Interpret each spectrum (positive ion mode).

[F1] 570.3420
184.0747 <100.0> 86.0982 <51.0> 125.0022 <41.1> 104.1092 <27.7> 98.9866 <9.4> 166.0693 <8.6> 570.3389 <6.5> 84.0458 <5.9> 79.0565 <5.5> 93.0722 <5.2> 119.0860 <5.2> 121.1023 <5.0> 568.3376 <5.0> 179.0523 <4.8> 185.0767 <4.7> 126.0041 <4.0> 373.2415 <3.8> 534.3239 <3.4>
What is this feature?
Small ions: 104.1092 C5H14NO+, 93.0722 C7H9+, 86.0982 C5H12N+, 84.0458 C4H6NO+, 79.0565 C6H7+. Formula: undetermined. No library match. It comes off at 2.5 min.

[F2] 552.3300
184.0746 <100.0> [C5H15NO4P+] 86.0979 <53.7> [C5H12N+] 125.0014 <45.1> [C2H6O4P+] 104.1089 <23.9> [C5H14NO+] 552.3290 <10.5> [C26H51NO9P+ (precursor)] 185.0755 <6.0> 98.9858 <5.7> [H4O4P+] 534.3220 <5.4> [C26H49NO8P+] 143.0108 <2.2>
Annotation?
Tentatively the lipid PC 18:1;O (C26H50NO9P, [M+H]+). Confidence 0.75. It comes off at 2.7 min.

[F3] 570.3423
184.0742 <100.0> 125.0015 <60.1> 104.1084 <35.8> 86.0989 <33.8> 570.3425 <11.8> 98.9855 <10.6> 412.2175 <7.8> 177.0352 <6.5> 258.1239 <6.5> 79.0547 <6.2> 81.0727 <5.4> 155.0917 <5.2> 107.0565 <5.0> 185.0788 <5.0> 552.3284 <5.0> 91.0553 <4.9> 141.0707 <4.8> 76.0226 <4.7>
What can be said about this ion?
Small ions: 104.1084 C5H14NO+, 86.0989 C5H12N+. Formula: undetermined. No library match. It comes off at 2.7 min.

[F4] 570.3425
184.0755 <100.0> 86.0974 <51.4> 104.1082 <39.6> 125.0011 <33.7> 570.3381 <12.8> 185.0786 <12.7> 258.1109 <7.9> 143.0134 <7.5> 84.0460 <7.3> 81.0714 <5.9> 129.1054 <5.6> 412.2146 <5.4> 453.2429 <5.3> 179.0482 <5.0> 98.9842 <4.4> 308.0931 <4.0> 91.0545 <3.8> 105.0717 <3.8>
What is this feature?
Small ions: 104.1082 C5H14NO+, 86.0974 C5H12N+, 84.0460 C4H6NO+, 81.0714 C6H9+. Formula: undetermined. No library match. It comes off at 2.5 min.

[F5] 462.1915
84.0467 <100.0> [C4H6NO+] 177.0338 <68.4> 85.0415 <62.6> [C3H5N2O+] 76.0240 <42.1> [C2H6NS+] 131.0482 <37.2> 95.0870 <36.0> [C7H11+] 130.0519 <27.0> [C5H8NO3+] 230.1219 <21.1> 184.0768 <19.4> 125.0005 <19.3> [C4HN2O3+] 162.0221 <17.5> [C5H8NO3S+] 86.0989 <15.9> [C5H12N+] 185.0408 <13.9> 462.1928 <13.0> [C19H32N3O8S+ (precursor)] 144.0141 <12.1> 231.0470 <11.5> 116.0181 <11.3> [C4H6NOS+] 113.0363 <11.2> [C4H5N2O2+]
Annotation?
C19H32N3O8S+; most likely C19H31N3O8S as [M+H]+. No structure assigned. Confidence 0.79. It comes off at 2.5 min.
Candidates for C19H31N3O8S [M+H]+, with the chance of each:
  8% CCCCCC1OC(=O)CC1SCC(NC(=O)CCC(N)C(=O)O)C(=O)NCC(=O)O (in silico)
  3% CCCCC=CC(CC(=O)O)SCC(NC(=O)CCC(N)C(=O)O)C(=O)NCC(=O)O (in silico)
  89% none of these

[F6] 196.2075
196.2066 <100.0> [C13H26N+ (precursor)] 83.0873 <65.3> [C6H11+] 114.1289 <11.3> [C7H16N+] 79.0566 <8.8> [C6H7+] 105.0703 <8.4> 121.1022 <7.6> 81.0687 <6.9> 100.0773 <4.8>
Which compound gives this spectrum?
Ion formula probably C13H26N+. Confidence 0.51. It comes off at 2.4 min.
Candidates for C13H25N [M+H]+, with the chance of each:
  42% N,N-Dicyclohexylmethylamine, CN(C1CCCCC1)C1CCCCC1
  58% none of these

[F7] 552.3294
184.0747 <100.0> [C5H15NO4P+] 86.0980 <46.3> [C5H12N+] 125.0011 <38.9> [C2H6O4P+] 104.1085 <24.0> [C5H14NO+] 552.3309 <11.2> [C26H51NO9P+ (precursor)] 185.0792 <5.3> 98.9859 <5.2> [H4O4P+] 534.3190 <4.9> [C26H49NO8P+] 87.1023 <3.5> 143.0104 <3.1> 535.3227 <2.5>
Annotation?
Tentatively the lipid PC 18:1;O (C26H50NO9P, [M+H]+). Confidence 0.75. It comes off at 2.7 min.

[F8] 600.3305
184.0750 <100.0> [C5H15NO4P+] 86.0987 <53.8> [C5H12N+] 125.0011 <40.3> [C2H6O4P+] 104.1087 <26.7> [C5H14NO+] 600.3261 <10.4> 185.0771 <8.8> 98.9860 <6.1> [H4O4P+] 582.3182 <5.8> 87.1018 <4.4> 143.0130 <3.8> 81.0705 <3.7> 76.0235 <2.8> 116.9949 <2.5> 105.1131 <2.4> 564.3044 <2.3> 186.0772 <2.1>
Annotation?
C30H51NO9P+; most likely C30H50NO9P as [M+H]+. No structure assigned. Confidence 0.72. It comes off at 2.8 min.

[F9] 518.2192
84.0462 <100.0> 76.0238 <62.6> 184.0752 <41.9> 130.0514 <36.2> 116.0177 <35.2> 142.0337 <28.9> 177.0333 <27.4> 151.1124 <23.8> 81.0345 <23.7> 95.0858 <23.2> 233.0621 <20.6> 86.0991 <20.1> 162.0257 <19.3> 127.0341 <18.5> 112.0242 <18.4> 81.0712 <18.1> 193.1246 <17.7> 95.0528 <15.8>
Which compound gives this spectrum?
Small ions: 84.0462 C4H6NO+, 81.0712 C6H9+. Formula: undetermined. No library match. It comes off at 2.4 min.

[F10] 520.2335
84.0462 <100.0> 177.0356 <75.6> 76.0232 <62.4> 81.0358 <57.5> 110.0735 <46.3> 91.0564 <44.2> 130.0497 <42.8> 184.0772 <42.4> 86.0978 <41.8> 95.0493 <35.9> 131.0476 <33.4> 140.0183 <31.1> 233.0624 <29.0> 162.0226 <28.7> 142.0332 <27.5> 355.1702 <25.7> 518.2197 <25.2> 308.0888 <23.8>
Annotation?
Small ions: 86.0978 C5H12N+, 84.0462 C4H6NO+, 81.0358 C5H5O+. Formula: undetermined. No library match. It comes off at 2.4 min.

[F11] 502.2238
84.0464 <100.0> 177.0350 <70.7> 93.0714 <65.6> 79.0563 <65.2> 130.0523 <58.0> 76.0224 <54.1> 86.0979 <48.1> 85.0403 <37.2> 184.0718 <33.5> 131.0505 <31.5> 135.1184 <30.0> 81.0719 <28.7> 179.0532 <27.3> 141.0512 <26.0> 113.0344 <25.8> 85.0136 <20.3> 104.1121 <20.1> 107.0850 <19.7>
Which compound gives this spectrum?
Small ions: 135.1184 C10H15+, 113.0344 C4H5N2O2+, 93.0714 C7H9+, 86.0979 C5H12N+, 85.0403 C3H5N2O+, 84.0464 C4H6NO+, 81.0719 C6H9+, 79.0563 C6H7+. Formula: undetermined. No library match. It comes off at 2.6 min.

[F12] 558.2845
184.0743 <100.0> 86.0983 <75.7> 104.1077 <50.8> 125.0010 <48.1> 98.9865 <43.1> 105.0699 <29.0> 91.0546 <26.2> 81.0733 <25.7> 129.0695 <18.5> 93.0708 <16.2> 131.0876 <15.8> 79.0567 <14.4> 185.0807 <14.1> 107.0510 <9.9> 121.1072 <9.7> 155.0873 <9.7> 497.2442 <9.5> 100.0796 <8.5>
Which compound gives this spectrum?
Small ions: 155.0873 C12H11+, 131.0876 C10H11+, 104.1077 C5H14NO+, 86.0983 C5H12N+, 79.0567 C6H7+. Formula: undetermined. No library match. It comes off at 2.8 min.

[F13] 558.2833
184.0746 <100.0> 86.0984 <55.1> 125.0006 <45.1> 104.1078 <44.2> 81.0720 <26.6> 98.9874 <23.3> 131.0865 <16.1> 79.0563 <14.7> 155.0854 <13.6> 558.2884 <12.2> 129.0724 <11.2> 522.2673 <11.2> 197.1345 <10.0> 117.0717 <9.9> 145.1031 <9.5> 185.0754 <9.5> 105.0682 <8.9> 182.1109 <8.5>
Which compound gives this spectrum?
Precursor loses 2 H2O to 522.2673. Small ions: 145.1031 C11H13+, 117.0717 C9H9+, 104.1078 C5H14NO+, 86.0984 C5H12N+, 81.0720 C6H9+, 79.0563 C6H7+. Tentative formulas, best first: C27H45NO9P+, score 0.26. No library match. It comes off at 2.8 min.

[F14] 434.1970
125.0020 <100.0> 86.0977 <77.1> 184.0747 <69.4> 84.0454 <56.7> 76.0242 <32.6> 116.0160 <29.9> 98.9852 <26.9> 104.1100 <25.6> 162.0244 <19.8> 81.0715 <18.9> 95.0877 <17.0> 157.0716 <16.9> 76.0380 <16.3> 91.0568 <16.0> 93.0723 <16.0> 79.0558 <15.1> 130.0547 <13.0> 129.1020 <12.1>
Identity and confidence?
Small ions: 95.0877 C7H11+, 93.0723 C7H9+, 86.0977 C5H12N+, 84.0454 C4H6NO+, 81.0715 C6H9+, 79.0558 C6H7+. Formula: undetermined. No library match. It comes off at 2.4 min.

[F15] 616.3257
184.0742 <100.0> [C5H15NO4P+] 86.0979 <52.6> [C5H12N+] 125.0010 <31.9> [C2H6O4P+] 104.1082 <28.1> [C5H14NO+] 185.0775 <4.9> 616.3195 <4.0> 614.3148 <3.9> 98.9853 <3.8> 81.0720 <3.1> 91.0554 <3.0> 84.0847 <2.5> 87.1003 <2.5> 84.0452 <2.4> 93.0711 <2.2> 120.0812 <2.0>
Annotation?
Tentatively the lipid LPC 22:6;O3 (C30H50NO10P, [M+H]+). Confidence 0.65. It comes off at 2.7 min.

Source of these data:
Source: Mus musculus
Instrument: maXis
Sample: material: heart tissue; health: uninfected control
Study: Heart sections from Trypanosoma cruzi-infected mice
